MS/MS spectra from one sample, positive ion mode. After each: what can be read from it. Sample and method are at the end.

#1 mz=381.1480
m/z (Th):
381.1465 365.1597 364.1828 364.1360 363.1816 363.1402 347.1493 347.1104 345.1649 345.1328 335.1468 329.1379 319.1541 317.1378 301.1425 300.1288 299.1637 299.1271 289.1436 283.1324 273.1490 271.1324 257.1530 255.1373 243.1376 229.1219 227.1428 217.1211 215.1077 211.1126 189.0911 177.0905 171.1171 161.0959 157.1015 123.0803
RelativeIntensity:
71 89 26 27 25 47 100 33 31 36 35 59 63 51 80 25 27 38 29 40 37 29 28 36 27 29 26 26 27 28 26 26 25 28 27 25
By mass alone: 171.1171 C13H15+, 157.1015 C12H13+, 123.0803 C8H11O+. Retention time: 5.3 min.

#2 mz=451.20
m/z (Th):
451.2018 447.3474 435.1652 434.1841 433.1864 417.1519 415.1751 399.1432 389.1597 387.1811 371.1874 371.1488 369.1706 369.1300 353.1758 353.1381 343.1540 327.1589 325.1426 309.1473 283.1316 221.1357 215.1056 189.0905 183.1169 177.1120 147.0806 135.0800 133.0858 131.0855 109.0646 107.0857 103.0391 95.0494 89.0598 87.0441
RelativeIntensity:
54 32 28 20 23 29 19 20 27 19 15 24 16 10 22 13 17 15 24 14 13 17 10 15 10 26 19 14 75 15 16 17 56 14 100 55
By mass alone: 133.0858 C6H13O3+, 131.0855 C10H11+, 109.0646 C7H9O+, 107.0857 C8H11+, 103.0391 C4H7O3+, 95.0494 C6H7O+, 89.0598 C4H9O2+, 87.0441 C4H7O2+. Retention time: 5.3 min.

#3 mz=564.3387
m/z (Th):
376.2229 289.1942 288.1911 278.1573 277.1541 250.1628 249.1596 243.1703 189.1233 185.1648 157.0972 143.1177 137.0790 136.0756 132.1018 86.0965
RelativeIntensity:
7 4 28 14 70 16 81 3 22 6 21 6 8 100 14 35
By mass alone: 157.0972 C7H13N2O2+, 143.1177 C7H15N2O+, 136.0756 C8H10NO+, 132.1018 C6H14NO2+, 86.0965 C5H12N+. Retention time: 5.4 min.

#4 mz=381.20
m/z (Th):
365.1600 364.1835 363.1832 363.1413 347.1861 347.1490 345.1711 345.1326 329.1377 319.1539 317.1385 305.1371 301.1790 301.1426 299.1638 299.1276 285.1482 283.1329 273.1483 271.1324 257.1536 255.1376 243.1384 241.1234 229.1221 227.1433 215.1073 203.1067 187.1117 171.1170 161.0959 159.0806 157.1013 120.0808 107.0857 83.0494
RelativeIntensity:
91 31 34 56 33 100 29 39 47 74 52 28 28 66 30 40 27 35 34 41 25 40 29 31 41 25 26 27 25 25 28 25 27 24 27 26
By mass alone: 171.1170 C13H15+, 157.1013 C12H13+, 120.0808 C8H10N+, 107.0857 C8H11+, 83.0494 C5H7O+. Retention time: 5.4 min.

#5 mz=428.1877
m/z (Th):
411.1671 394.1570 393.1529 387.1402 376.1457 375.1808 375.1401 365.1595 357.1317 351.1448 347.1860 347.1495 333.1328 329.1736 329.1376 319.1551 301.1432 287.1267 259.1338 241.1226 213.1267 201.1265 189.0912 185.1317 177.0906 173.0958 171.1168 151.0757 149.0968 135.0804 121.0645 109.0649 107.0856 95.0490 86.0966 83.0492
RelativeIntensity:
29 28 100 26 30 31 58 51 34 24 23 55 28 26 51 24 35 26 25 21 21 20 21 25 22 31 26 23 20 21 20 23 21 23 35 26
By mass alone: 171.1168 C13H15+, 151.0757 C9H11O2+, 149.0968 C10H13O+, 135.0804 C9H11O+, 109.0649 C7H9O+, 107.0856 C8H11+, 95.0490 C6H7O+, 86.0966 C5H12N+, 83.0492 C5H7O+. Retention time: 5.4 min.

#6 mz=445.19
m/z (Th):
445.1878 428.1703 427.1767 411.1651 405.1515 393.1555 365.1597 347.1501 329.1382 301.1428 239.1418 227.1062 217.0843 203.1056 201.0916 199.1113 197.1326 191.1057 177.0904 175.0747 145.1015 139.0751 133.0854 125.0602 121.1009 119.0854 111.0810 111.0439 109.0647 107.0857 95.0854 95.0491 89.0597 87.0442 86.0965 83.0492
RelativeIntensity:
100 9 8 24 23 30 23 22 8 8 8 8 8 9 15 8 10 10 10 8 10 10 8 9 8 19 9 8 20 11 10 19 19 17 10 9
By mass alone: 145.1015 C11H13+, 125.0602 C7H9O2+, 121.1009 C9H13+, 119.0854 C9H11+, 111.0810 C7H11O+, 111.0439 C6H7O2+, 109.0647 C7H9O+, 107.0857 C8H11+, 95.0854 C7H11+, 95.0491 C6H7O+, 89.0597 C4H9O2+, 87.0442 C4H7O2+, 86.0965 C5H12N+, 83.0492 C5H7O+. Retention time: 5.4 min.

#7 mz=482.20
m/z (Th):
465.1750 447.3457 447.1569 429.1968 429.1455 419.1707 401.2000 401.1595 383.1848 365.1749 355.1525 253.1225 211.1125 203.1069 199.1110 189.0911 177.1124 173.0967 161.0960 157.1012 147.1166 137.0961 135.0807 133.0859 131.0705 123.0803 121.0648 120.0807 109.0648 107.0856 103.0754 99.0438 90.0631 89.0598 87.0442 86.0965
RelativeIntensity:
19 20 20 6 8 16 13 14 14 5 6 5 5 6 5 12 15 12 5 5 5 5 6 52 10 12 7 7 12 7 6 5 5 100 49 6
By mass alone: 157.1012 C12H13+, 147.1166 C11H15+, 135.0807 C9H11O+, 133.0859 C6H13O3+, 131.0705 C6H11O3+, 123.0803 C8H11O+, 121.0648 C8H9O+, 120.0807 C8H10N+, 109.0648 C7H9O+, 107.0856 C8H11+, 103.0754 C5H11O2+, 89.0598 C4H9O2+, 87.0442 C4H7O2+, 86.0965 C5H12N+. Retention time: 5.4 min.

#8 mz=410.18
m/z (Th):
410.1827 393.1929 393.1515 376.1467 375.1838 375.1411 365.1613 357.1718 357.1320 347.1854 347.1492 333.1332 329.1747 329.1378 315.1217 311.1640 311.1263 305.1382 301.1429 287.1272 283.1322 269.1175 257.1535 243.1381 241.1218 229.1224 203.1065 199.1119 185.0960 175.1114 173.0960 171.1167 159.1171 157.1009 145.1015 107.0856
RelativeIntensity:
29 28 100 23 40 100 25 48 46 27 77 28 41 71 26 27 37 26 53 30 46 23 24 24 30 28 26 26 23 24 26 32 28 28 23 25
By mass alone: 171.1167 C13H15+, 159.1171 C12H15+, 157.1009 C12H13+, 145.1015 C11H13+, 107.0856 C8H11+. Retention time: 5.4 min.

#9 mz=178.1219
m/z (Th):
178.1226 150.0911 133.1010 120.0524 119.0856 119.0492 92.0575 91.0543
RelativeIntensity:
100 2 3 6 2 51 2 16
By mass alone: 133.1010 C10H13+, 91.0543 C7H7+. Retention time: 5.5 min.

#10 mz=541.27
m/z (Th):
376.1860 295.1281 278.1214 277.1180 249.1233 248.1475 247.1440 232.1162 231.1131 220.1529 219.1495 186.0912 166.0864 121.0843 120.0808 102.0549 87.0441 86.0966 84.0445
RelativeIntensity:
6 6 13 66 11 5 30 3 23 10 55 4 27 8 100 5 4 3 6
By mass alone: 120.0808 C8H10N+, 84.0445 C4H6NO+. Retention time: 5.5 min.

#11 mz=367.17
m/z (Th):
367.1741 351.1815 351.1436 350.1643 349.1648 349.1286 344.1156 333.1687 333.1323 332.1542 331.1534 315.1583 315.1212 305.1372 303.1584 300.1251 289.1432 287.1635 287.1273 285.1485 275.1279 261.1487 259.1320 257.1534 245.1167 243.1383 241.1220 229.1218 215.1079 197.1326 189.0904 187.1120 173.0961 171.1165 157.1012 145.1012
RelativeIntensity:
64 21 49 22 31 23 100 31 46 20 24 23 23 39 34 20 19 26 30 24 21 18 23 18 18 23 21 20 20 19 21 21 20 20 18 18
By mass alone: 171.1165 C13H15+, 157.1012 C12H13+, 145.1012 C11H13+. Retention time: 5.5 min.

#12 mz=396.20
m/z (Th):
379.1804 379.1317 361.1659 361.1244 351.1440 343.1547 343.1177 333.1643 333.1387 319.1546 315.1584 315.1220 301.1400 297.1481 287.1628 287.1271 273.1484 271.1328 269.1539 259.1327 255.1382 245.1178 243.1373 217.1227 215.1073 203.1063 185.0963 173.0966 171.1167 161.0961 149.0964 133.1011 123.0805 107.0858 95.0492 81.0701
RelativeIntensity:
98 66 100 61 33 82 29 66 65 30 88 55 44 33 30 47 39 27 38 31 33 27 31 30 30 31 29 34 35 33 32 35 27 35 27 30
By mass alone: 171.1167 C13H15+, 149.0964 C10H13O+, 133.1011 C10H13+, 123.0805 C8H11O+, 107.0858 C8H11+, 95.0492 C6H7O+, 81.0701 C6H9+. Retention time: 5.6 min.

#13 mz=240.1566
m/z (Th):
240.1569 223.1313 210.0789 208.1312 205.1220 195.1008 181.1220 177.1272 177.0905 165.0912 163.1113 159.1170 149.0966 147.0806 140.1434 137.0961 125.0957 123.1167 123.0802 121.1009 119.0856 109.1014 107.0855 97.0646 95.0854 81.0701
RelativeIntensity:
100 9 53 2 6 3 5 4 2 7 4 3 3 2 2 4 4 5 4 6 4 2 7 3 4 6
Not annotated. Retention time: 5.6 min.

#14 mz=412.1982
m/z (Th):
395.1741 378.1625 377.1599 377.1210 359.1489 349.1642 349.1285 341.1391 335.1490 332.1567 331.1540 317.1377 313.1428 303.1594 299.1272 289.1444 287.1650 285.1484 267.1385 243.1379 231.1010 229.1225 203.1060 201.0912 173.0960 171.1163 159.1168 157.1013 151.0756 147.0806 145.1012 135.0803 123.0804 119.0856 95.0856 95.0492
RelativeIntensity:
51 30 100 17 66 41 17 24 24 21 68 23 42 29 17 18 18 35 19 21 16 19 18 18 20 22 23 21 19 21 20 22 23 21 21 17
By mass alone: 171.1163 C13H15+, 159.1168 C12H15+, 157.1013 C12H13+, 145.1012 C11H13+, 135.0803 C9H11O+, 123.0804 C8H11O+, 119.0856 C9H11+, 95.0856 C7H11+, 95.0492 C6H7O+. Retention time: 5.6 min.

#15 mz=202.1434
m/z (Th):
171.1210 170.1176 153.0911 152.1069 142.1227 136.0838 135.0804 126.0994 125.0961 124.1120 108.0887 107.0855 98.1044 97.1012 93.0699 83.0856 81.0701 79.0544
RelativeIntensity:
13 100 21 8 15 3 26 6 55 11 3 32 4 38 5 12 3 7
By mass alone: 170.1176 C9H16NO2+, 142.1227 C8H16NO+, 125.0961 C8H13O+, 124.1120 C8H14N+, 97.1012 C7H13+, 83.0856 C6H11+. Retention time: 5.6 min.

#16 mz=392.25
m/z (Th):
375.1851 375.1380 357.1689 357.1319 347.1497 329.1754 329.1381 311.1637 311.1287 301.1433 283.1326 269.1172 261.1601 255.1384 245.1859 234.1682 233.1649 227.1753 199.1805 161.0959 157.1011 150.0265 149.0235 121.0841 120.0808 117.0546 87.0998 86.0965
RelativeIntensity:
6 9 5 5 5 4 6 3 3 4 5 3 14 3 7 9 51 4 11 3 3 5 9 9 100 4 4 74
By mass alone: 120.0808 C8H10N+, 86.0965 C5H12N+. Retention time: 5.6 min.

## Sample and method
Source given for the study: environmental samples
Mass spectrometer: Q Exactive
Preparation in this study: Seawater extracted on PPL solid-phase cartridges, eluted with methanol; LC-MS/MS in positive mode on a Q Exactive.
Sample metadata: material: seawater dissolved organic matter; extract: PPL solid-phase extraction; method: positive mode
Project: Marine DOM Hawaii K-Bay Survey
